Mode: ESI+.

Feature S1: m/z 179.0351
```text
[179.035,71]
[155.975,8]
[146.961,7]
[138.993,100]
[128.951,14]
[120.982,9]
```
Likely iron adduct ion: FeC3H13N3O2+. Estimated probability 0.67. Observed at 3.0 min.

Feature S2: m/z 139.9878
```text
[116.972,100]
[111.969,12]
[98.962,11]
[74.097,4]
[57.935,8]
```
Reads as inorganic or metal-containing ion. Estimated probability 0.80. Observed at 2.9 min.

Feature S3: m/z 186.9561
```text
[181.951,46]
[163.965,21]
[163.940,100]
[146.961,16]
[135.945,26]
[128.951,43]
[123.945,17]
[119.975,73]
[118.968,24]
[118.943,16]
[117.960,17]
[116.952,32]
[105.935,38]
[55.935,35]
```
Reads as inorganic or metal-containing ion. Estimated probability 0.80. Observed at 3.0 min.

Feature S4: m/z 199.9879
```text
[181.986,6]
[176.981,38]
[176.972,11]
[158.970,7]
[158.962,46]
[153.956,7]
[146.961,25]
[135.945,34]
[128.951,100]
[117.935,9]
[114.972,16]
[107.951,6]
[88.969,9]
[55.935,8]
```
Reads as inorganic or metal-containing ion. Estimated probability 0.80. Observed at 3.0 min.

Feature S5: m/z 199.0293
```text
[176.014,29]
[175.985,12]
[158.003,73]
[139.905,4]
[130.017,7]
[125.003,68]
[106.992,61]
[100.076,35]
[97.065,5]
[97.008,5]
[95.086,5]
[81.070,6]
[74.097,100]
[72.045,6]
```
Low-mass fragments fit 72.045 C3H6NO+. Observed at 2.9 min.

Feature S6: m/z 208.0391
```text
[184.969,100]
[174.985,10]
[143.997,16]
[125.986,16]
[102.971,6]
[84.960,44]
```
Reads as inorganic or metal-containing ion. Estimated probability 0.80. Observed at 2.9 min.

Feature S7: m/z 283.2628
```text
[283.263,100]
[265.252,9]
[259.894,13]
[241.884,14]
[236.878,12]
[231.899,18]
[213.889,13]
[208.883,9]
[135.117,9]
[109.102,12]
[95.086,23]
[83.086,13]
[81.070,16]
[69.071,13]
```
Ion C18H35O2+, likely [M+H]+ of C18H34O2; structure open. Estimated probability 0.71. Observed at 3.0 min.
Annotated peaks: m/z 69.071 C5H9+; m/z 81.070 C6H9+; m/z 83.086 C6H11+; m/z 95.086 C7H11+; m/z 109.102 C8H13+; m/z 135.117 C10H15+; m/z 265.252 C18H33O+ loss of H2O; m/z 283.263 C18H35O2+ (precursor)

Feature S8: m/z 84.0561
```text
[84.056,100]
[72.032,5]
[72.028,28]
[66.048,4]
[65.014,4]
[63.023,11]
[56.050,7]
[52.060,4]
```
Low-mass fragments fit 56.050 C3H6N+. Observed at 3.0 min.

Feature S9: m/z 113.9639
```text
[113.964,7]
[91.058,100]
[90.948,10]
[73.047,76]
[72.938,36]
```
Likely iron adduct ion: FeC2H4NO+. This scan alone may not settle the call. Estimated probability 0.95. Observed at 2.9 min.

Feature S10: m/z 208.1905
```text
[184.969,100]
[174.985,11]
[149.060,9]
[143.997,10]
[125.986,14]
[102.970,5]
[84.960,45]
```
Reads as inorganic or metal-containing ion. Estimated probability 0.80. Observed at 2.9 min.

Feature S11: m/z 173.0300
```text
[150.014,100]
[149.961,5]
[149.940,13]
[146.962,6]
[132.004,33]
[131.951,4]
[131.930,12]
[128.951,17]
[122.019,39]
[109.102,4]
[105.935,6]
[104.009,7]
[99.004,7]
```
Reads as inorganic or metal-containing ion. This scan alone may not settle the call. Estimated probability 0.78. Observed at 2.9 min.

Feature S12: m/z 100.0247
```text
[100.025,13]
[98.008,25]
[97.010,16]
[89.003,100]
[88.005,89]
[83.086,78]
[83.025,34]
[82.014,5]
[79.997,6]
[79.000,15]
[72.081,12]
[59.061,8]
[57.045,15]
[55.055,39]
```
Unassigned. Observed at 2.9 min.

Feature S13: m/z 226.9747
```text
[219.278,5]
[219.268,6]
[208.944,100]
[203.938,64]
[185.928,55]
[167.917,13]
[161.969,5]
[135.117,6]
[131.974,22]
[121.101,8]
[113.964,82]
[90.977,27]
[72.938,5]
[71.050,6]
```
Reads as inorganic or metal-containing ion. Estimated probability 0.80. Observed at 3.0 min.

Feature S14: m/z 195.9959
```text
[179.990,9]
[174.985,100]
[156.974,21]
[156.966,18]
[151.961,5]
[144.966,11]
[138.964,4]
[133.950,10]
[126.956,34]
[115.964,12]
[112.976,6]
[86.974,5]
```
Reads as inorganic or metal-containing ion. Estimated probability 0.80. Observed at 2.9 min.

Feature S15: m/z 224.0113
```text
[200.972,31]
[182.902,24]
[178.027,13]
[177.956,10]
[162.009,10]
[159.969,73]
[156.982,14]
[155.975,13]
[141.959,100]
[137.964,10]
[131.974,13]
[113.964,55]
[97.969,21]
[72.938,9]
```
Reads as inorganic or metal-containing ion. Estimated probability 0.80. Observed at 2.9 min.

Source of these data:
Acquired on: Q Exactive
Run type: blank
Method: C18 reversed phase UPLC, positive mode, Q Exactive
Project: Massive Cotton pos gutcontent faeces
